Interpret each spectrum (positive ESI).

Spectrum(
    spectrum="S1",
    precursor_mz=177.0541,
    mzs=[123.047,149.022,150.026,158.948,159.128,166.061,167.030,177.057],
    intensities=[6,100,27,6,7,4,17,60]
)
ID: Neutral losses: C2H4 to 149.022. Formula candidates: C10H9O3+, score 0.47. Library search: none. RT = 282 s

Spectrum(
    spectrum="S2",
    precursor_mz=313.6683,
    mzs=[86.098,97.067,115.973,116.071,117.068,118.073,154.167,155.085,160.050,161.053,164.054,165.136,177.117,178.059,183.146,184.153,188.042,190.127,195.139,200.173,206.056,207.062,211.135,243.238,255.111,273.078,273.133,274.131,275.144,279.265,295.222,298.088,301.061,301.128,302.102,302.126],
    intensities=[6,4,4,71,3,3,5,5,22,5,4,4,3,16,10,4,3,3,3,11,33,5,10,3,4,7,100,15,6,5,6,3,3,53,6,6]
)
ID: Low-mass fragments fit 86.098 C5H12N+. No formula scored well. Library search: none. RT = 250 s

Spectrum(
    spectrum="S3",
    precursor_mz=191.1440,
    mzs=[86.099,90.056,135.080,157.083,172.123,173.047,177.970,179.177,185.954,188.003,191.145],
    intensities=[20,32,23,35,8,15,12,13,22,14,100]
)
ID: Best ion formula, uncertain: C13H19O+. This scan alone may not settle the call. Much of the strong signal is not assigned to this ion. RT = 309 s

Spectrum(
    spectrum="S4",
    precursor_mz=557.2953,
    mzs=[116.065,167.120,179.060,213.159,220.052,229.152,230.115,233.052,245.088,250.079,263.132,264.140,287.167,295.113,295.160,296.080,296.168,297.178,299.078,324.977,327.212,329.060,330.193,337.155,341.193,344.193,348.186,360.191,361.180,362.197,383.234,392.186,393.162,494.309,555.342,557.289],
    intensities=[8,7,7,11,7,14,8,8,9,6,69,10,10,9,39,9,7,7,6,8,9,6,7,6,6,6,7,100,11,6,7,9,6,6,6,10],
    ann=["","","C12H7N2+","C11H21N2O2+","","C11H21N2O3+","","C6H9N4O6+","C8H13N4O5+","","C9H19N4O5+","C18H18NO+","","C22H15O+","C10H23N4O6+","C19H10N3O+","","","","","","","","C20H21N2O3+","","","","C19H26N3O4+","C24H25O3+","","","","C19H25N2O7+","","",""]
)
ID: C29H41N4O7+; most likely C29H40N4O7 as [M+H]+. No structure assigned. This scan alone may not settle the call. Estimated probability 0.75. RT = 273 s

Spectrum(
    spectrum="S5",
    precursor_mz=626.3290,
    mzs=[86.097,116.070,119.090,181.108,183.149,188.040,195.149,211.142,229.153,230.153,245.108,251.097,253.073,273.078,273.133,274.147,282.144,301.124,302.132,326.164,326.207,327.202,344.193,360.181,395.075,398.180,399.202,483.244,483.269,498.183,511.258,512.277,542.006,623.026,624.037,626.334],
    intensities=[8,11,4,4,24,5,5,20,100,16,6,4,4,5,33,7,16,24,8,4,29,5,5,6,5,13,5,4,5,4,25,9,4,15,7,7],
    ann=["C5H12N+","C5H10NO2+","","","C10H19N2O+","","C11H19N2O+","","C11H21N2O3+","","","C7H15N4O6+","","","","","","","","","","","","","","","","","","","C27H35N4O6+","","","","","C31H44N7O7+ precursor"]
)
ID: C31H44N7O7+; most likely C31H43N7O7 as [M+H]+. No structure assigned. This scan alone may not settle the call. Estimated probability 0.85. RT = 251 s

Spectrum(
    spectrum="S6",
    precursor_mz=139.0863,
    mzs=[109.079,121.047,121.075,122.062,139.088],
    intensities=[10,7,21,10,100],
    ann=["","","C7H9N2+ loss of H2O","C7H8NO+ loss of NH3","C7H11N2O+ precursor"]
)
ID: C7H11N2O+; most likely C7H10N2O as [M+H]+. No structure assigned. Estimated probability 0.71. RT = 293 s.
Possible structures for C7H10N2O [M+H]+ (probability): 3-(2-aminoprop-2-enylideneamino)but-3-en-2-one, C=C(N)C=NC(=C)C(C)=O 0.15 | 1-(1,6-dihydropyridazin-4-yl)propan-1-one, CCC(=O)C1=CCNN=C1 0.05 | (2-amino-3-methyl-4-pyridinyl)methanol, Cc1c(CO)ccnc1N 0.04 | (6-amino-4-methyl-3-pyridinyl)methanol, Cc1cc(N)ncc1CO 0.04 | other 0.72

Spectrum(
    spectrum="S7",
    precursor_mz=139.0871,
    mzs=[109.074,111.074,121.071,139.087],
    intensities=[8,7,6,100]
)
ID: Composition C7H11N2O+; not identified further. This scan alone may not settle the call. RT = 305 s

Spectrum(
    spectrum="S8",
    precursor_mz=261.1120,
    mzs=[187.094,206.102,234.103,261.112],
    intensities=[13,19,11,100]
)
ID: Best ion formula, uncertain: C15H17O4+. This scan alone may not settle the call. RT = 256 s

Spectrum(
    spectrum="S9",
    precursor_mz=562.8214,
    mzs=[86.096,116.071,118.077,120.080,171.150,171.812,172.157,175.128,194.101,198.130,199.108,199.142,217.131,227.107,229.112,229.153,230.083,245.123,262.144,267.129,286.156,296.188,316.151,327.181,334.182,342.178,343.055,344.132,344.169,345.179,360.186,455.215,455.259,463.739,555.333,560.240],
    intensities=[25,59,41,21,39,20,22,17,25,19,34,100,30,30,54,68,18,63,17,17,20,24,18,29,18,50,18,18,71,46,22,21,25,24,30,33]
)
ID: Low-mass fragments fit 116.071 C5H10NO2+, 86.096 C5H12N+. Possible markers: 86.096 (leucine or isoleucine immonium). No formula scored well. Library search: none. RT = 252 s

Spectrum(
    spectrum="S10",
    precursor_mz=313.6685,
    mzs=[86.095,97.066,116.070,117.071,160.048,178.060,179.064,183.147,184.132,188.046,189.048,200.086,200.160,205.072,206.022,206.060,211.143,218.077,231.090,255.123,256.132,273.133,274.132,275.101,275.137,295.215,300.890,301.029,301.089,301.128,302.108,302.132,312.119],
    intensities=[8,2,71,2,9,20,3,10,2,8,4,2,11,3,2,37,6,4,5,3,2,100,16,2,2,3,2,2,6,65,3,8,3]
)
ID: Low-mass fragments fit 86.095 C5H12N+. No formula scored well. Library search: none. RT = 249 s

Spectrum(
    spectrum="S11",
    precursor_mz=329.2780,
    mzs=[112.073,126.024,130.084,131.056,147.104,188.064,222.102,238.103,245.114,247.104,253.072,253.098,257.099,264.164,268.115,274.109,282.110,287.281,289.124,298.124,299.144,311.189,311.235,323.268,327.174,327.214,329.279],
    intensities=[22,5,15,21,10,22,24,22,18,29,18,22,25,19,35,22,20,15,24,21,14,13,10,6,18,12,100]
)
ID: Best ion formula, uncertain: C18H37N2O3+. This scan alone may not settle the call. Much of the strong signal is not assigned to this ion. RT = 270 s

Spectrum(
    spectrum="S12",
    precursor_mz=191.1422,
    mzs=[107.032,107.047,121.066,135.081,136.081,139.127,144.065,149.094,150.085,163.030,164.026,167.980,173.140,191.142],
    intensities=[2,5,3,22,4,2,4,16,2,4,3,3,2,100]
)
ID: Composition C13H19O+; not identified further. This scan alone may not settle the call. RT = 301 s

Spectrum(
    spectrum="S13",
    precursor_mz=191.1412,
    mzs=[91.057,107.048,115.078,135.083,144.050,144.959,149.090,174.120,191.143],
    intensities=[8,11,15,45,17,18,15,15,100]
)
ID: Composition C13H19O+; not identified further. This scan alone may not settle the call. RT = 307 s

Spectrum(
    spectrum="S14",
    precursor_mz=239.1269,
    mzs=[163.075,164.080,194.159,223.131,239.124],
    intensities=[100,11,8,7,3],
    ann=["C10H11O2+ loss of C3H8O2","","","",""]
)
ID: C13H19O4+; most likely C13H18O4 as [M+H]+. No structure assigned. This scan alone may not settle the call. Estimated probability 0.93. RT = 249 s.
Possible structures for C13H18O4 [M+H]+ (probability): 1-(2-hydroxypropoxy)propan-2-yl benzoate, CC(O)COCC(C)OC(=O)c1ccccc1 0.30 | 3-(3-hydroxypropoxy)propyl benzoate, O=C(OCCCOCCCO)c1ccccc1 0.11 | 2-(2-hydroxypropoxy)propyl benzoate, CC(O)COC(C)COC(=O)c1ccccc1 0.05 | 1-(1-hydroxypropan-2-yloxy)propan-2-yl benzoate, CC(CO)OCC(C)OC(=O)c1ccccc1 0.05 | 2-(1-hydroxypropan-2-yloxy)propyl benzoate, CC(CO)OC(C)COC(=O)c1ccccc1 0.03 | other 0.46

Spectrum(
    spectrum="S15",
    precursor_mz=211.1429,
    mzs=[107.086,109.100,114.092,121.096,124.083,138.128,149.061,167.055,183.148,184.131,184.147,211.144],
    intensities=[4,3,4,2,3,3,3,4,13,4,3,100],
    ann=["C8H11+","C8H13+","C6H12NO+ loss of C5H7NO","C4H13N2O2+ loss of C7H6","","C9H16N+ loss of C2H3NO2","","","C10H19N2O+ loss of CO","C10H18NO2+ loss of HCN","","C11H19N2O2+ precursor"]
)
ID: Tentatively Cyclo(proline-leucine), CC(C)CC1NC(=O)C2CCCN2C1=O or a related isomer (C11H18N2O2, [M+H]+). Likely class: Carboxylic acids and derivatives. Estimated probability 0.52. RT = 283 s.
Possible structures for C11H18N2O2 [M+H]+ (probability): Cyclo(proline-leucine), CC(C)CC1NC(=O)C2CCCN2C1=O 0.52 | other 0.48

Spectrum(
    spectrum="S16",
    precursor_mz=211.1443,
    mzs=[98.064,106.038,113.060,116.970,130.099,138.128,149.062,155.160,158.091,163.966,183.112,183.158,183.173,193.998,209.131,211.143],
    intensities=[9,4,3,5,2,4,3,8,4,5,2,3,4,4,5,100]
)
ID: Best ion formula, uncertain: C11H19N2O2+. This scan alone may not settle the call. RT = 317 s

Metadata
Organism or sample type: Staphylococcus epidermidis
Acquired on: maXis
Study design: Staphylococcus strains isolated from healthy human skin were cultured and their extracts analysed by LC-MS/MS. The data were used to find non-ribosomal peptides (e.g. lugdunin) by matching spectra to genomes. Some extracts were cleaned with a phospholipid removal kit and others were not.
This injection: material: bacterial culture supernatant extract; medium: Tryptic Soy Broth; setting: healthy human skin isolate; extract: methanol
Project: Staphylococcus healthy skin isolates
Accession: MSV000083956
